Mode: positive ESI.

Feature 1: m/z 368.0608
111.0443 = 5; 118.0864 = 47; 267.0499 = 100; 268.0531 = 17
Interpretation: Low-mass fragments fit 118.0864 C5H12NO2+, 111.0443 C6H7O2+. Candidate ion formulas, none certain: C16H13ClF2N3O3+, score 0.09. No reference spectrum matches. It comes off at 0.5 min.

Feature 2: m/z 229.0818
84.9606 = 12; 86.0607 = 5 C4H8NO+ (loss of C5H5NO4); 86.0967 = 27; 110.0602 = 18 C6H8NO+ (loss of C3H5NO4); 111.0453 = 12; 116.0708 = 31 C5H10NO2+ (loss of C4H3NO3); 138.0553 = 77 C7H8NO2+ (loss of C2H5NO3); 139.0391 = 100 C7H7O3+ (loss of C2H6N2O2); 140.0442 = 10; 156.1044 = 11; 166.0501 = 93 C8H8NO3+ (loss of CH5NO2); 167.0555 = 11; 198.0484 = 7; 200.9210 = 8
Interpretation: C9H13N2O5+; most likely C9H9NO5 as [M+NH4]+. No structure assigned. Estimated probability 0.80. It comes off at 0.7 min.

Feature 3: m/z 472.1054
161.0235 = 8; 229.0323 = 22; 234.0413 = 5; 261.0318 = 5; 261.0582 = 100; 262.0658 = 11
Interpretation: Candidate ion formulas, none certain: C15H26N3O10S2+, score 0.15. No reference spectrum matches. It comes off at 0.9 min.

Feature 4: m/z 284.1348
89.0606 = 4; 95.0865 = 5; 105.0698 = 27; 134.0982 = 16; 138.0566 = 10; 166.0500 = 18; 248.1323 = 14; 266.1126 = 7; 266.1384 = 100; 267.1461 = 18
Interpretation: No formula scored well. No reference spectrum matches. It comes off at 1.2 min.

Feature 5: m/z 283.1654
84.9605 = 15; 88.1122 = 45 C5H14N+ (loss of C9H9NO4); 89.0605 = 13; 105.0710 = 29; 133.0875 = 14; 134.0965 = 23 C9H12N+ (loss of C5H11NO4); 164.0343 = 28; 168.0655 = 46 C8H10NO3+ (loss of C6H13NO); 196.0606 = 100 C9H10NO4+ (loss of C5H13N); 226.0089 = 35; 244.0233 = 13; 266.1384 = 79 C14H20NO4+ (loss of NH3); 267.0352 = 32; 283.1659 = 16 precursor
Interpretation: Best ion formula, uncertain: C14H23N2O4+. Estimated probability 0.64. It comes off at 1.8 min.

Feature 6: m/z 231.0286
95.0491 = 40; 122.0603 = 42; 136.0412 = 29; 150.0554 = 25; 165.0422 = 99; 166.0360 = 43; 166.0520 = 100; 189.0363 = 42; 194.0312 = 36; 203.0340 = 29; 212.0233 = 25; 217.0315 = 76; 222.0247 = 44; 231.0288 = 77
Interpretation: Neutral losses: CO to 203.0340. No formula scored well. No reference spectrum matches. It comes off at 2.2 min.

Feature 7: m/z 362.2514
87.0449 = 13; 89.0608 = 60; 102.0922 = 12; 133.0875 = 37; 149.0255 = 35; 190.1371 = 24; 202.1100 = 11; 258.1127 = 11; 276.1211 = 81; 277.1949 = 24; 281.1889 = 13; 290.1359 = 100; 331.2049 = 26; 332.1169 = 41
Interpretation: Low-mass fragments fit 102.0922 C5H12NO+, 87.0449 C4H7O2+. No formula scored well. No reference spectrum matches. It comes off at 2.6 min.

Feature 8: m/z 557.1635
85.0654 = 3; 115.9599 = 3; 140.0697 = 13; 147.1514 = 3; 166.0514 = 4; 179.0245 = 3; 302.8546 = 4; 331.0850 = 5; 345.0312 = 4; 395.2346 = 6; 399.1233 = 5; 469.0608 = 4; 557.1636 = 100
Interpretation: Ion formula C26H30NaO12+; adduct and structure open. Another ion of the same compound would help confirm this. It comes off at 2.8 min.

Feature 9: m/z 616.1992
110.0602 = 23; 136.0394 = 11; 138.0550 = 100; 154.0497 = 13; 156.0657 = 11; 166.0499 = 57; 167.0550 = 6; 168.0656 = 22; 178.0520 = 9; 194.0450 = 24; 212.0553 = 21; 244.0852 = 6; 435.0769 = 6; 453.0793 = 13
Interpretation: Low-mass fragments fit 156.0657 C7H10NO3+, 110.0602 C6H8NO+. Candidate ion formulas, none certain: C25H34N3O15+, score 0.08. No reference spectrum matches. It comes off at 2.8 min.

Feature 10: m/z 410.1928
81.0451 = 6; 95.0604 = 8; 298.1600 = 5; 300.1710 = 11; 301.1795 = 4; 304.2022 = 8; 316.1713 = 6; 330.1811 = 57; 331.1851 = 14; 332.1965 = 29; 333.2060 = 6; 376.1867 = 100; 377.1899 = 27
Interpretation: Low-mass fragments fit 95.0604 C5H7N2+, 81.0451 C4H5N2+. Candidate ion formulas, none certain: C19H28N3O7+, score 0.17. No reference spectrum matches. It comes off at 2.8 min.

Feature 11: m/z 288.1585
211.0755 = 13 C14H11O2+ (loss of C3H11NO); 224.0836 = 12 C15H12O2+•; 225.1276 = 87 C16H17O+ (loss of CH5NO2); 226.1307 = 19; 227.1071 = 18 C15H15O2+ (loss of C2H7NO); 242.0944 = 67 C15H14O3+•; 243.0979 = 13; 245.1172 = 12 C15H17O3+ (loss of C2H5N); 253.1223 = 72 C17H17O2+ (loss of H2O + NH3); 254.1257 = 18; 259.1197 = 15 C15H17NO3+•; 271.1325 = 59 C17H19O3+ (loss of NH3); 272.1361 = 16; 288.1591 = 100 precursor
Interpretation: Best ion formula, uncertain: C17H22NO3+. Estimated probability 0.80. It comes off at 2.9 min.

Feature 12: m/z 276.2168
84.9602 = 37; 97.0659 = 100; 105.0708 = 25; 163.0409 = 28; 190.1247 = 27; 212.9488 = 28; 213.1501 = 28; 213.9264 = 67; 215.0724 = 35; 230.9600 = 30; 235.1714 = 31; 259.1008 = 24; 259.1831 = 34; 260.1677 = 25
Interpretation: No formula scored well. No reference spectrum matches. It comes off at 2.9 min.

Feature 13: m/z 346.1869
88.0404 = 46; 116.0345 = 60 C4H6NO3+; 132.0658 = 100 C5H10NO3+; 162.0422 = 24 C8H6N2O2+•; 240.1636 = 37 C16H20N2+•; 268.1543 = 89 C12H20N4O3+•; 269.1623 = 22 C12H21N4O3+ (loss of C5H3N); 281.1287 = 66; 282.1353 = 37 C15H16N5O+ (loss of C2H8O2); 286.1698 = 36; 300.1799 = 58; 313.1543 = 66 C16H19N5O2+•; 314.1643 = 42; 319.0983 = 37
Interpretation: Best ion formula, uncertain: C17H24N5O3+. Estimated probability 0.70. It comes off at 3.0 min.
Chance of each structure for C17H23N5O3 [M+H]+: 0.48 COC1(C(=O)O)CCC(c2nc(C)cc(Nc3cc(C)[nH]n3)n2)CC1; 0.52 something else

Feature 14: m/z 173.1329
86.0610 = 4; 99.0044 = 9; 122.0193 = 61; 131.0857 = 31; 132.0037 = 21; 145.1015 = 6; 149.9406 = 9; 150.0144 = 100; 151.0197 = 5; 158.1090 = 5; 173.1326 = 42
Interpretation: Best ion formula, uncertain: C13H17+. Another ion of the same compound would help confirm this. Much of the strong signal is not assigned to this ion. It comes off at 3.2 min.

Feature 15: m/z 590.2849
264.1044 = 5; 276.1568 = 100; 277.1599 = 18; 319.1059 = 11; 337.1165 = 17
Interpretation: Candidate ion formulas, none certain: C31H41N3NaO7+, score 0.11. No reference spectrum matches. It comes off at 3.4 min.

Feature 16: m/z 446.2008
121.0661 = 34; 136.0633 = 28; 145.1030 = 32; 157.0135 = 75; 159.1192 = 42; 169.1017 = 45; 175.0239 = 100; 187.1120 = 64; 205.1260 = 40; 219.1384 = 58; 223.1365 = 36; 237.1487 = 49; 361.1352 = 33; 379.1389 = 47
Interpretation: Low-mass fragments fit 169.1017 C13H13+, 157.0135 C6H5O5+. No formula scored well. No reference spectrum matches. It comes off at 3.5 min.

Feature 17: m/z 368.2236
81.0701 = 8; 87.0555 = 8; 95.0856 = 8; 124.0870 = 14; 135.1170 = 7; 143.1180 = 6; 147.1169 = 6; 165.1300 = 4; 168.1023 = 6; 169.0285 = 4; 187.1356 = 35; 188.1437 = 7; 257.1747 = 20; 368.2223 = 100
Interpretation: Low-mass fragments fit 147.1169 C11H15+, 143.1180 C7H15N2O+, 135.1170 C10H15+, 124.0870 C6H10N3+, 95.0856 C7H11+, 87.0555 C3H7N2O+, 81.0701 C6H9+. No formula scored well. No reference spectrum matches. It comes off at 3.5 min.

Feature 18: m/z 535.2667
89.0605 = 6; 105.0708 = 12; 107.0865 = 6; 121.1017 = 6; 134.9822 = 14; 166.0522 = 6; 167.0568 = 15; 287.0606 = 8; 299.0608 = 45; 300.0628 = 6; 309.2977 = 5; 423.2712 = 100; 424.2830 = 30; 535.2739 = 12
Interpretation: Low-mass fragments fit 105.0708 C8H9+, 89.0605 C4H9O2+. No formula scored well. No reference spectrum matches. It comes off at 3.6 min.

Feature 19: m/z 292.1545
79.0551 = 30 C6H7+; 81.0701 = 71 C6H9+; 93.0709 = 37 C7H9+ (loss of C9H13NO4); 95.0865 = 38 C7H11+ (loss of C9H11NO4); 105.0712 = 38; 107.0858 = 48 C8H11+ (loss of C8H11NO4); 109.1024 = 27; 119.0870 = 36; 149.0982 = 30; 151.1140 = 35; 246.1488 = 95 C15H20NO2+ (loss of CH2O2); 274.1438 = 100 C16H20NO3+ (loss of H2O); 275.2050 = 74; 292.1566 = 45 precursor
Interpretation: C16H22NO4+; most likely C16H21NO4 as [M+H]+. No structure assigned. Estimated probability 0.82. It comes off at 3.6 min.

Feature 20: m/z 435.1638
126.0926 = 7; 178.9955 = 13 C6H4NaO5+; 261.1461 = 100 C14H22NaO3+ (loss of C6H6O6); 262.1494 = 20; 269.1789 = 9; 417.1541 = 15 C20H26NaO8+ (loss of H2O); 435.1627 = 14 precursor
Interpretation: C20H28NaO9+; most likely C20H28O9 as [M+Na]+. No structure assigned. Another ion of the same compound would help confirm this. Estimated probability 0.76. It comes off at 4.0 min.

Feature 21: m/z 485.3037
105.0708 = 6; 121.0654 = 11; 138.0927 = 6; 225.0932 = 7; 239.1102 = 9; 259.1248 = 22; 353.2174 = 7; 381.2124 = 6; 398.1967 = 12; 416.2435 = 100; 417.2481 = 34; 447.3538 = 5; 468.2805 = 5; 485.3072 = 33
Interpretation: Low-mass fragments fit 121.0654 C8H9O+, 105.0708 C8H9+. No formula scored well. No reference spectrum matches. It comes off at 4.0 min.

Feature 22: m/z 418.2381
79.0552 = 2 C6H7+; 90.9773 = 1; 105.0700 = 19 C8H9+; 106.0743 = 2; 121.0662 = 3; 197.1234 = 2; 314.1797 = 2; 360.1599 = 4 C23H22NO3+ (loss of C4H10); 361.1691 = 1; 374.1831 = 3; 386.2163 = 2; 388.1917 = 4 C25H26NO3+ (loss of C2H6); 418.2382 = 100 precursor
Interpretation: Best ion formula, uncertain: C27H32NO3+. Estimated probability 0.81. It comes off at 4.0 min.

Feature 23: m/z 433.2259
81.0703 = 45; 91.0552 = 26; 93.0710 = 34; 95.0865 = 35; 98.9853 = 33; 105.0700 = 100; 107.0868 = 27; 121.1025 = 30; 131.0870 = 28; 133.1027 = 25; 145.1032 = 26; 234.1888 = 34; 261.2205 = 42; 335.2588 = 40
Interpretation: Low-mass fragments fit 105.0700 C8H9+, 81.0703 C6H9+. No formula scored well. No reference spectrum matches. It comes off at 4.4 min.

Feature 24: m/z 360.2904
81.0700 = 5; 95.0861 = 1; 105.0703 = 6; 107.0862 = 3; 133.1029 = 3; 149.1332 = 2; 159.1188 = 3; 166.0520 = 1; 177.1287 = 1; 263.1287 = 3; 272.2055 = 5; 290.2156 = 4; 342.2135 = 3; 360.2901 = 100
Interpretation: Low-mass fragments fit 149.1332 C11H17+, 107.0862 C8H11+, 105.0703 C8H9+, 95.0861 C7H11+, 81.0700 C6H9+. No formula scored well. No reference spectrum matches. It comes off at 4.5 min.

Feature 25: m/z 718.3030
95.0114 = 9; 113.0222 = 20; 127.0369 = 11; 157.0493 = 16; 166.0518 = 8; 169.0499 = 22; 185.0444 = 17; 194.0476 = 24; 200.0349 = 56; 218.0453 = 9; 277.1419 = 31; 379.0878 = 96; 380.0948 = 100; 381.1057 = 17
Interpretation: No formula scored well. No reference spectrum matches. It comes off at 4.5 min.

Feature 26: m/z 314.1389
105.0711 = 9; 137.0600 = 16 C8H9O2+ (loss of C10H11NO2); 201.0925 = 5; 249.1525 = 11; 267.1590 = 28; 286.1147 = 7; 286.1434 = 100 C17H20NO3+ (loss of CO); 287.1460 = 26; 314.1380 = 53 precursor
Interpretation: C18H20NO4+; most likely C18H19NO4 as [M+H]+. No structure assigned. Estimated probability 0.85. It comes off at 4.5 min.

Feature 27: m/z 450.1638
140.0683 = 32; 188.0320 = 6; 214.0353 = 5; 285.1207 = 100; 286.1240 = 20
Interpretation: Candidate ion formulas, none certain: C22H25N3NaO6+, score 0.11. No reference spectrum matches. It comes off at 4.8 min.

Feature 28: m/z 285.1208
81.0705 = 9 C6H9+; 83.0863 = 7 C6H11+; 85.1020 = 5 C6H13+; 95.0864 = 19 C7H11+ (loss of C7H7N2NaO3); 105.0709 = 4 C8H9+ (loss of C6H9N2NaO3); 107.0866 = 7 C8H11+ (loss of C6H7N2NaO3); 109.1019 = 11 C8H13+ (loss of C6H5N2NaO3); 121.1019 = 5; 188.0335 = 5 C10H6NO3+ (loss of C4H12NNa); 193.1227 = 4 C12H17O2+ (loss of C2HN2NaO); 214.0364 = 9; 240.0209 = 11; 268.3039 = 14; 285.1208 = 100 precursor
Interpretation: C14H18N2NaO3+; most likely C14H18N2O3 as [M+Na]+. No structure assigned. Another ion of the same compound would help confirm this. Estimated probability 0.84. It comes off at 4.8 min.

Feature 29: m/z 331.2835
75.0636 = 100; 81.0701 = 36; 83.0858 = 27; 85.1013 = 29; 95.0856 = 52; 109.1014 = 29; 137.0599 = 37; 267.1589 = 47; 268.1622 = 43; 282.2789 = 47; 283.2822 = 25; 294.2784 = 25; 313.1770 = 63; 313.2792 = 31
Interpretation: Best ion formula, uncertain: C19H39O4+. Another ion of the same compound would help confirm this. It comes off at 5.1 min.

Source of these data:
Organism: Zea mays
Instrument: Q-Exactive
Preparation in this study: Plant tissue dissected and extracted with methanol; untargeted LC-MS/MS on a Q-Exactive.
Treatment: untreated control
Material: corn plant tissue
Extract: methanol
Dataset: Corn-Bacillus Interaction V
